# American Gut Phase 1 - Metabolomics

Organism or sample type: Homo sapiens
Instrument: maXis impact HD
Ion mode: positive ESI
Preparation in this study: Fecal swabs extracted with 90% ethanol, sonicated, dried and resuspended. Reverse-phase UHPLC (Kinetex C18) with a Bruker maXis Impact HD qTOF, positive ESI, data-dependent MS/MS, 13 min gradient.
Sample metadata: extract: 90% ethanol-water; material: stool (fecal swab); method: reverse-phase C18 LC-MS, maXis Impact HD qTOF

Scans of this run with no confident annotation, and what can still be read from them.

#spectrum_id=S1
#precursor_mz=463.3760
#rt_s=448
427.3569|999 C29H47O2+ loss of 2 H2O
165.0919|709 C10H13O2+
149.0951|270 C10H13O+
428.3610|264
166.0953|125
191.1049|84
205.1240|77
444.3561|65
203.1056|64 C13H15O2+
231.1364|56
Assignment: Ion formula C29H51O4+; adduct and structure open. This scan alone may not settle the call. Estimated probability 0.96.

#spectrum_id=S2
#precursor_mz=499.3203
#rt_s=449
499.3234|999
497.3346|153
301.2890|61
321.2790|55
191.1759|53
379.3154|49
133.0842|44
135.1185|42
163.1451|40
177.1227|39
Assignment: Unassigned.

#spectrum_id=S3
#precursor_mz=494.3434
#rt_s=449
309.2800|999 C20H37O2+
255.2304|453 C16H31O2+
89.0612|342
133.0857|338
283.2634|310 C18H35O2+
177.1102|225
195.1399|190
310.2824|186
134.0885|124
284.2730|98
Assignment: Tentative composition C26H49NNaO6+. This scan alone may not settle the call. Estimated probability 0.80.

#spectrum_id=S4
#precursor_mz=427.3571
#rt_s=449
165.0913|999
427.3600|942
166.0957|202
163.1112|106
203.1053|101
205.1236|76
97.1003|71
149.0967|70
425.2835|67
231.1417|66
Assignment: Tentative formulas, best first: C29H47O2+ (score 0.63, explains 39%). Assuming C29H47O2+: peaks explained: 165.0913 C10H13O2+, 163.1112 C11H15O+, 149.0967 C10H13O+, 97.1003 C7H13+.

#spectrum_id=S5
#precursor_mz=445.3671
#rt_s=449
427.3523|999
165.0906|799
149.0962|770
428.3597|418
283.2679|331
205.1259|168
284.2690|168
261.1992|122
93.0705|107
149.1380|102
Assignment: Ion formula C29H49O3+; adduct and structure open.

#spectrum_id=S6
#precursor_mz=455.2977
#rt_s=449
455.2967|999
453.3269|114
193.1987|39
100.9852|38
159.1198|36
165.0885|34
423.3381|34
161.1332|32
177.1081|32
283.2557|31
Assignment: By mass alone: 161.1332 C12H17+.

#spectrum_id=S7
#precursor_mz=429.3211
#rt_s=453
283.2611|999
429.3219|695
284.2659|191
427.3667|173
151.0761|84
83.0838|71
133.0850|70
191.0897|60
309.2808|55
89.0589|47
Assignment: Tentative composition C24H45O6+. This scan alone may not settle the call.

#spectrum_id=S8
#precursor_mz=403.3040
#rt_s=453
283.2643|999 C18H35O2+
284.2672|201
255.2342|110
137.0624|74
120.0806|41
401.3489|39
239.2390|37
166.0854|35
109.1048|31
Assignment: Ion formula C22H43O6+; adduct and structure open. This scan alone may not settle the call. Estimated probability 0.92.
Possible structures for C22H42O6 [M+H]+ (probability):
  Span 40, CCCCCCCCCCCCCCCC(=O)OCC(O)C1OCC(O)C1O, p=0.27
  2-[2-(2-hexadecanoyloxyethoxy)ethoxy]acetic acid, CCCCCCCCCCCCCCCC(=O)OCCOCCOCC(=O)O, p=0.05
  not listed, p=0.68

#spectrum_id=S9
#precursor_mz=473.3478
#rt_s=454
283.2632|999 C18H35O2+
473.3465|360 C26H49O7+ precursor
284.2659|301
470.3116|134
197.1109|88
322.3026|64
455.2574|61
131.0657|52
341.3168|52
471.3705|52
Assignment: Tentative composition C26H49O7+. This ion alone may not settle the call. Estimated probability 0.77.

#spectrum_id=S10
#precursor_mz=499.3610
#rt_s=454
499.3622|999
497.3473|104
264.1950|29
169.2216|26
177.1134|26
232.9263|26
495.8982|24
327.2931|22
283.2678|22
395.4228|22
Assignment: Ion formula C26H52NaO7+; adduct and structure open. This ion alone may not settle the call.

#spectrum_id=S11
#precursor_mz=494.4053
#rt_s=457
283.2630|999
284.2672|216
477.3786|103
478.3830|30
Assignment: Ion formula C26H56NO7+; adduct and structure open. Much of the strong signal is not assigned to this ion.

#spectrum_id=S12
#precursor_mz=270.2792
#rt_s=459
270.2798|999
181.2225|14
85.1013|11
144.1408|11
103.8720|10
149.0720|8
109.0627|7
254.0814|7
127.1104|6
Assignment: Ion formula C17H36NO+; adduct and structure open.

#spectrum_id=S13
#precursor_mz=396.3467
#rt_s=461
132.1016|999 C6H14NO2+
86.0964|170 C5H12N+
396.3465|129 C24H46NO3+ precursor
350.3403|105 C23H44NO+ loss of CH2O2
131.0757|76
159.1201|70
100.0712|67
85.0403|64
145.0991|64
151.1054|64
Assignment: A weak lead: FA 18:1 amide of leucine, C24H45NO3, [M+H]+. This scan alone may not settle the call. Estimated probability 0.54.

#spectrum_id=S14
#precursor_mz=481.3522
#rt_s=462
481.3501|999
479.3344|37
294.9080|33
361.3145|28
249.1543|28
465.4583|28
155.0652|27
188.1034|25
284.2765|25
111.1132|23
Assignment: Tentative composition C26H50NaO6+. This ion alone may not settle the call.

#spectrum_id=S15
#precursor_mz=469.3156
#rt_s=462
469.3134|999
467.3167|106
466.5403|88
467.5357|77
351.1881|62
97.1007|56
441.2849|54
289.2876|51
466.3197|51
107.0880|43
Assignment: Precursor loses C2H4 to 441.2849. By mass alone: 97.1007 C7H13+.

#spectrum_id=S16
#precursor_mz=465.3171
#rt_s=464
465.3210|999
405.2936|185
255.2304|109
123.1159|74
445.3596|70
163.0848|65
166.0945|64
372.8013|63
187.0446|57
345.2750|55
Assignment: Tentative composition C25H46NaO6+. This scan alone may not settle the call.

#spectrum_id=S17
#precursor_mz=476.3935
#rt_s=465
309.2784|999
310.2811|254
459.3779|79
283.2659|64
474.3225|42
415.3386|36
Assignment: Ion formula C26H54NO6+; adduct and structure open. Much of the strong signal is not assigned to this ion.

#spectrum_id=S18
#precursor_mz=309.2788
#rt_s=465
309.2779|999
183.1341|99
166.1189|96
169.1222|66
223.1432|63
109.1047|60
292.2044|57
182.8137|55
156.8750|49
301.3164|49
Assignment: Tentative composition C20H37O2+.

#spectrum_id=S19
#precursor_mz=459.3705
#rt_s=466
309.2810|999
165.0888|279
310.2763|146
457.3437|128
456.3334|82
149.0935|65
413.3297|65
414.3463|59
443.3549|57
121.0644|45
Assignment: Tentative composition C26H51O6+. This scan alone may not settle the call.

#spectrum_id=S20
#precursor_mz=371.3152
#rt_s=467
309.2777|999 C20H37O2+ loss of C2H6O2
265.2545|397
355.0668|177
371.3111|166 C22H43O4+ precursor
369.3442|147
310.2759|133
109.1028|131
248.2495|117
266.2524|114
286.0130|96
Assignment: Tentative composition C22H43O4+. Estimated probability 0.87.

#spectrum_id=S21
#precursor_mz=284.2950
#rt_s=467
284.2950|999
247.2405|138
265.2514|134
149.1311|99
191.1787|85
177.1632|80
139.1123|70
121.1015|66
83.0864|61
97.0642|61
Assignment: Tentative composition C18H38NO+.

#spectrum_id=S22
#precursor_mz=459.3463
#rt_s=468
165.0909|999 C10H13O2+
441.3363|444 C29H45O3+ loss of H2O
459.3480|433 C29H47O4+ precursor
413.3415|382 C28H45O2+ loss of CH2O2
414.3459|152
442.3431|138 C29H46O3+•
309.2780|129 C20H37O2+
205.1228|129 C13H17O2+
166.0949|90
149.0971|66
Assignment: Ion C29H47O4+, likely [M+H]+ of C29H46O4; structure open. Class: Prenol lipids. Estimated probability 0.88.

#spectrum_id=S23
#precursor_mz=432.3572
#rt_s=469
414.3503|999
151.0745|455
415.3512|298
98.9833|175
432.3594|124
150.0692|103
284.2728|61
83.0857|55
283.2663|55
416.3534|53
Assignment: Tentative composition C26H46N3O2+. This scan alone may not settle the call.

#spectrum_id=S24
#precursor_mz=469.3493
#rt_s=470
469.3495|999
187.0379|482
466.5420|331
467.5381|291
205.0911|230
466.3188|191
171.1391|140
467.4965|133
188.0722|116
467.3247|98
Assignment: Tentative composition C27H49O6+. This scan alone may not settle the call.

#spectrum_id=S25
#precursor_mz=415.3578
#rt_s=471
151.0752|999 C9H11O2+
191.1072|234 C12H15O2+
152.0793|120
415.3522|69 C28H47O2+ precursor
177.0901|62 C11H13O2+
123.0827|51
205.1231|43 C13H17O2+
176.0825|31
Assignment: Tentative composition C28H47O2+. Class: Prenol lipids. Estimated probability 0.87.
Possible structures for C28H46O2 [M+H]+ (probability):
  CC(C)=CCCC(C)CCCC(C)CCCC1(C)CCc2cc(O)c(C)c(C)c2O1, p=0.28
  CC(C)=CCCC(C)CCCC(C)CCCC1(C)CCc2c(C)c(O)cc(C)c2O1, p=0.13
  not listed, p=0.59

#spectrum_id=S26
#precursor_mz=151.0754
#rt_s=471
151.0741|999 C9H11O2+ precursor
123.0802|198 C8H11O+ loss of CO
95.0857|101 C7H11+ loss of C2O2
83.0608|63
108.0561|59 C7H8O+•
107.0498|42 C7H7O+ loss of C2H4O
Assignment: Ion C9H11O2+, likely [M+H]+ of C9H10O2; structure open. Estimated probability 0.89.
Possible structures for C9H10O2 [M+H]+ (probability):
  2-Ethyl-4-(2-furanyl)-2-propenal, CCC(C=O)=Cc1ccco1, p=0.30
  3-(3-methyl-2-oxocyclopent-3-en-1-yl)prop-2-enal, CC1=CCC(C=CC=O)C1=O, p=0.09
  4-methyl-2-propan-2-ylidenecyclopent-4-ene-1,3-dione, CC1=CC(=O)C(=C(C)C)C1=O, p=0.09
  6a-methyl-3,6-dihydro-2H-pentalene-1,5-dione, CC12CC(=O)C=C1CCC2=O, p=0.08
  not listed, p=0.44

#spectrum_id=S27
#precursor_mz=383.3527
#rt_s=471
109.1005|999 C8H13+
127.1121|254 C8H15O+
338.3359|240
383.3542|158 C24H47O3+ precursor
172.1473|102
244.8779|93
83.0817|85
81.0694|79 C6H9+
266.2776|79
107.0837|76
Assignment: Ion C24H47O3+, likely [M+H]+ of C24H46O3; structure open. Estimated probability 0.77.

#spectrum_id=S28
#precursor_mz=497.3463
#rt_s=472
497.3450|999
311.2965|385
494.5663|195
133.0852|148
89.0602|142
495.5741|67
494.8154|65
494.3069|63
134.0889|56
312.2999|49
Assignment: Tentative composition C28H49O7+. This scan alone may not settle the call.

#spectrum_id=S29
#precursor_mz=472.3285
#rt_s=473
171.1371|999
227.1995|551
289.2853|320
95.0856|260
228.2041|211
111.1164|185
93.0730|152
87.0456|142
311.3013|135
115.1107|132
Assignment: By mass alone: 111.1164 C8H15+, 95.0856 C7H11+.

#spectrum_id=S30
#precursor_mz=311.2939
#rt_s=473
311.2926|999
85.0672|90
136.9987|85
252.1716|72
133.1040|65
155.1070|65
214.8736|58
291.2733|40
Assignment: Tentative composition C20H39O2+.

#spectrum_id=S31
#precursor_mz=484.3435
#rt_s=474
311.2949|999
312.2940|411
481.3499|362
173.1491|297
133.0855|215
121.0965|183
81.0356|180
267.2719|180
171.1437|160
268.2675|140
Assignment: Tentative composition C27H50NO4S+. This scan alone may not settle the call.

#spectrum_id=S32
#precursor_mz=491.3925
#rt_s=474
311.2949|999 C20H39O2+
89.0600|188
297.2802|176
133.0864|136
312.2989|114
87.0438|60 C4H7O2+
177.1165|48
175.0977|45
221.1368|40
484.3322|40
Assignment: Ion C27H55O7+, likely [M+H]+ of C27H54O7; structure open. This scan alone may not settle the call. Estimated probability 0.91.
Possible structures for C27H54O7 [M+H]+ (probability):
  CCCCCCCCCCCCCCCCC(=O)OCCOCCOCCOCCOCCO (in silico), p=0.15
  not listed, p=0.85

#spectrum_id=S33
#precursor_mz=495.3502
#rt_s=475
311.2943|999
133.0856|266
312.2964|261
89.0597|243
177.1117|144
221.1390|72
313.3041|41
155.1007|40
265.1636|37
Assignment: Tentative formulas, best first: C25H51O9+ (score 0.12, explains 64%). By mass alone: 89.0597 C4H9O2+. Often a marker: 89.0597 (polyethylene glycol unit); isomers are possible.

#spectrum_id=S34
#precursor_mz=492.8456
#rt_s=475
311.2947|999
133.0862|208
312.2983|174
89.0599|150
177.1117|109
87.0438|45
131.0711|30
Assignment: By mass alone: 133.0862 C6H13O3+, 89.0599 C4H9O2+. Often a marker: 133.0862 (polyethylene glycol unit); isomers are possible.
